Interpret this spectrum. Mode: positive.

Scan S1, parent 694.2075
{96.972, 34}
{97.029, 869} "C5H5O2+"
{130.060, 35}
{137.024, 215} "C7H5O3+"
{144.043, 895} "C9H6NO+"
{145.049, 101}
{146.055, 36}
{147.042, 142}
{148.050, 41}
{164.048, 44}
{168.079, 52} "C12H10N+"
{173.060, 47} "C11H9O2+"
{182.058, 82} "C12H8NO+"
{196.068, 42}
{196.999, 45}
{197.076, 32}
{212.069, 236} "C13H10NO2+"
{215.094, 55}
{219.072, 30}
{239.076, 80} "C8H15O8+"
{240.065, 1000} "C14H10NO3+"
{241.068, 140}
{257.043, 51} "C14H9O5+"
{257.080, 705} "C15H13O4+"
{258.004, 55}
{258.050, 37}
{258.081, 426} "C7H16NO9+"
{259.079, 128} "C11H15O7+"
{260.087, 37}
{276.085, 65}
{419.027, 39}
Annotation?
Ion formula probably C35H36NO14+. Elutes at 2.7 min.
Candidates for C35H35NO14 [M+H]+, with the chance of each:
0.30 Licorice glycoside E, O=C1CC(c2ccc(OC3OC(CO)C(O)C(O)C3OC3OCC(O)(COC(=O)c4c[nH]c5ccccc45)C3O)cc2)Oc2cc(O)ccc21
0.21 O=C(OCC1(O)COC(OC2C(Oc3ccc(C4CC(=O)c5ccc(O)cc5O4)cc3)OC(CO)C(O)C2O)C1O)c1cc2ccccc2[nH]1
0.49 something else

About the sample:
Acquired on: Maxis II HD Bruker q-TOF
Preparation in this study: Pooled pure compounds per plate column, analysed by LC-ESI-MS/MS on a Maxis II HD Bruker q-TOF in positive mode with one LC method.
Run type: standard
Material: (2E,4E)-3,5,7-trimethylocta-2,4-dienedioic acid
Dataset: NIH NGC Natural Products 2406 Standards analyzed by untargeted LC-MS/MS in positive ionization mode - part 1
MassIVE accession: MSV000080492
